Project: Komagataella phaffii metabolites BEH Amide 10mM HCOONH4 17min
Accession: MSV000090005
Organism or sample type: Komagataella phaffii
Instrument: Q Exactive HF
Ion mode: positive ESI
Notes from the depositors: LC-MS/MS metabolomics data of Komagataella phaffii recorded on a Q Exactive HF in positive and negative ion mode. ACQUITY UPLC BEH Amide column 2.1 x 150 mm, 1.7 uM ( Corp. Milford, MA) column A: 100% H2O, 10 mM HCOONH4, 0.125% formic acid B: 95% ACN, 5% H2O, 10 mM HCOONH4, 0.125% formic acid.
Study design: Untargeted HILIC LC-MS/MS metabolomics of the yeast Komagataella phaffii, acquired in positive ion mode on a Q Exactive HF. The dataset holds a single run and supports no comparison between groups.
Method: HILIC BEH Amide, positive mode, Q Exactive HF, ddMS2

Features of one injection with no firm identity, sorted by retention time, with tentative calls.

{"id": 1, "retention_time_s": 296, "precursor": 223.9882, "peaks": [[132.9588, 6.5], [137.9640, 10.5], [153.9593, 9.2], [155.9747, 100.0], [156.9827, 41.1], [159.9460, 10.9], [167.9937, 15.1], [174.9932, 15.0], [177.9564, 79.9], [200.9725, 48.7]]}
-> Reads as inorganic or metal-containing ion. Confidence 0.80.

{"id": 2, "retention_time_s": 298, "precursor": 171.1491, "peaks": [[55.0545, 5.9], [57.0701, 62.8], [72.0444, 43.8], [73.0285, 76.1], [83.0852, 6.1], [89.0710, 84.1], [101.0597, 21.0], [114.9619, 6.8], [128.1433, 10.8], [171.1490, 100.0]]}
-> Likely formula C9H18N2O ([M+H]+, ion C9H19N2O+). Confidence 0.89.
Fragment ions: m/z 55.0545 C4H7+; m/z 57.0701 C4H9+; m/z 72.0444 C3H6NO+ (loss of C6H13N); m/z 83.0852 C6H11+ (loss of C3H8N2O); m/z 89.0710 C3H9N2O+ (loss of C6H10); m/z 128.1433 C8H18N+ (loss of HNCO); m/z 171.1490 C9H19N2O+ (precursor)
Ranked candidates for C9H18N2O [M+H]+: 3-Cyclohexyl-1,1-dimethylurea, CN(C)C(=O)NC1CCCCC1 0.14; something else 0.86

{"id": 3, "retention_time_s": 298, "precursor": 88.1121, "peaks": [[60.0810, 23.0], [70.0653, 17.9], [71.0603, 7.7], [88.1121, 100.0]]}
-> Ion formula C5H14N+; adduct and structure open. This scan alone may not settle the call.

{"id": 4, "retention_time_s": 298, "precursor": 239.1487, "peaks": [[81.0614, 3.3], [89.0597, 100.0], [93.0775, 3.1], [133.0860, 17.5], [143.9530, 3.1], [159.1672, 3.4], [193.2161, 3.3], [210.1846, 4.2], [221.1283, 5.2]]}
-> Likely pentaethylene glycol, OCCOCCOCCOCCOCCO (C10H22O6, [M+H]+). Confidence 0.77.
Fragment ions: m/z 89.0597 C4H9O2+ from *CCOCCO; m/z 133.0860 C6H13O3+ from *CCOCCOCCO
Ranked candidates for C10H22O6 [M+H]+: pentaethylene glycol, OCCOCCOCCOCCOCCO 0.77; something else 0.23

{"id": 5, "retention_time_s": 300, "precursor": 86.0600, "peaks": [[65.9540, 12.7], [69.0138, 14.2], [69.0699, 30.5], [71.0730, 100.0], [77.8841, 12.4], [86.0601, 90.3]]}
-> Best ion formula, uncertain: C4H8NO+.

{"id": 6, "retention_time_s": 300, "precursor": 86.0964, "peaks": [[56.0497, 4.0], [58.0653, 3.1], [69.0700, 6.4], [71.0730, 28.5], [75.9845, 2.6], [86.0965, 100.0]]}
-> Ion formula C5H12N+; adduct and structure open. This scan alone may not settle the call. Confidence 0.98.
Fragment ions: m/z 56.0497 C3H6N+ (loss of C2H6); m/z 58.0653 C3H8N+ (loss of C2H4); m/z 69.0700 C5H9+ (loss of NH3); m/z 86.0965 C5H12N+ (precursor)

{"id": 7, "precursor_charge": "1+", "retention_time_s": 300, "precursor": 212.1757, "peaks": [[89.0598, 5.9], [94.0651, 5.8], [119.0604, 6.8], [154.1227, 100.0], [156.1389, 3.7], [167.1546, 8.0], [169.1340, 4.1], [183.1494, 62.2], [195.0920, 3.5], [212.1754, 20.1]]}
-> Best ion formula, uncertain: C11H22N3O+. Confidence 0.83.
Fragment ions: m/z 94.0651 C6H8N+; m/z 154.1227 C9H16NO+ (loss of C2H6N2); m/z 167.1546 C10H19N2+ (loss of CH3NO); m/z 169.1340 C9H17N2O+ (loss of C2H5N); m/z 183.1494 C10H19N2O+ (loss of CH3N); m/z 212.1754 C11H22N3O+ (precursor)

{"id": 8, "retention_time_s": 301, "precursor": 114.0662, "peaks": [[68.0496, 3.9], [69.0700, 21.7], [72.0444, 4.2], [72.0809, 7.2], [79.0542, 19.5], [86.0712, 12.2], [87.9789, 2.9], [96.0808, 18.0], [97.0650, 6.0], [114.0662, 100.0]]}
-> Ion formula C4H8N3O+; adduct and structure open.

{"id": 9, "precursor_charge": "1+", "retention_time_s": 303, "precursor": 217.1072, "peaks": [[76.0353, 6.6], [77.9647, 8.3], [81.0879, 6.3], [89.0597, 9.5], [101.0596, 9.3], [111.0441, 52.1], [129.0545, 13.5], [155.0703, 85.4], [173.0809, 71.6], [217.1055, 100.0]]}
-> Ranked ion formulas (unconfirmed): C10H17O5+, score 0.81. Top candidate: [M+H]+ of C10H16O5. Assuming C10H17O5+: assigned ions: 173.0809 C8H13O4+, 155.0703 C8H11O3+, 129.0545 C6H9O3+, 111.0441 C6H7O2+, 101.0596 C5H9O2+, 89.0597 C4H9O2+.

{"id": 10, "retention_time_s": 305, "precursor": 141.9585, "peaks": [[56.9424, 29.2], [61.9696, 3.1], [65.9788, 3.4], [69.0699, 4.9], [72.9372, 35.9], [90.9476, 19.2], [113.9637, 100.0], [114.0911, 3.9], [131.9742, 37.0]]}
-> Reads as inorganic or metal-containing ion. Confidence 0.80.

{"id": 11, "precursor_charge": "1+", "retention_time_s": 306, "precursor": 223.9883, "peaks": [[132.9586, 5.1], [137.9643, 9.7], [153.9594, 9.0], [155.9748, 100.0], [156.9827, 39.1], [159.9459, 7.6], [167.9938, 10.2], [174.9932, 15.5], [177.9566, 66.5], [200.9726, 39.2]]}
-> Reads as inorganic or metal-containing ion. Confidence 0.80.

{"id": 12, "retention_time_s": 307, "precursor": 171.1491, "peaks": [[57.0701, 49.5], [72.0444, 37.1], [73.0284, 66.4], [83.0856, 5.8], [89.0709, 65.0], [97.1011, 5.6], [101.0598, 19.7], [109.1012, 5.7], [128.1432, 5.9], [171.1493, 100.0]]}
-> Likely formula C9H18N2O ([M+H]+, ion C9H19N2O+). Confidence 0.88.
Fragment ions: m/z 57.0701 C4H9+; m/z 72.0444 C3H6NO+ (loss of C6H13N); m/z 83.0856 C6H11+ (loss of C3H8N2O); m/z 89.0709 C3H9N2O+ (loss of C6H10); m/z 97.1011 C7H13+ (loss of C2H6N2O); m/z 109.1012 C8H13+ (loss of CH6N2O); m/z 128.1432 C8H18N+ (loss of HNCO); m/z 171.1493 C9H19N2O+ (precursor)
Ranked candidates for C9H18N2O [M+H]+: 3-Cyclohexyl-1,1-dimethylurea, CN(C)C(=O)NC1CCCCC1 0.14; something else 0.86

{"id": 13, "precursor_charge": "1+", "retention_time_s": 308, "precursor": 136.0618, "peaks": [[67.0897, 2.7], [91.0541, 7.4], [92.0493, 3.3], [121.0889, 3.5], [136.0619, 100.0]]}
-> Best ion formula, uncertain: C5H6N5+.

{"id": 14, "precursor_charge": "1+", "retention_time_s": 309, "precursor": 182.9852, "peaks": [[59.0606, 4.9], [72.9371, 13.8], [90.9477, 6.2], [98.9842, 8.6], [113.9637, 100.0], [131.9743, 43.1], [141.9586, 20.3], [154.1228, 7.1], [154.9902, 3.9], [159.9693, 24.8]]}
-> Reads as inorganic or metal-containing ion. Confidence 0.80.

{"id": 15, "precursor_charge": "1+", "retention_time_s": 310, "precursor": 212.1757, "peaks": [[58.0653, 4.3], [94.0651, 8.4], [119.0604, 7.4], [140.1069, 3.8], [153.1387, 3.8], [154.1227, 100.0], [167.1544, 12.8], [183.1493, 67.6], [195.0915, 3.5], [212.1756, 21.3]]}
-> Best ion formula, uncertain: C11H22N3O+. Confidence 0.83.
Fragment ions: m/z 58.0653 C3H8N+; m/z 94.0651 C6H8N+; m/z 154.1227 C9H16NO+ (loss of C2H6N2); m/z 167.1544 C10H19N2+ (loss of CH3NO); m/z 183.1493 C10H19N2O+ (loss of CH3N); m/z 212.1756 C11H22N3O+ (precursor)
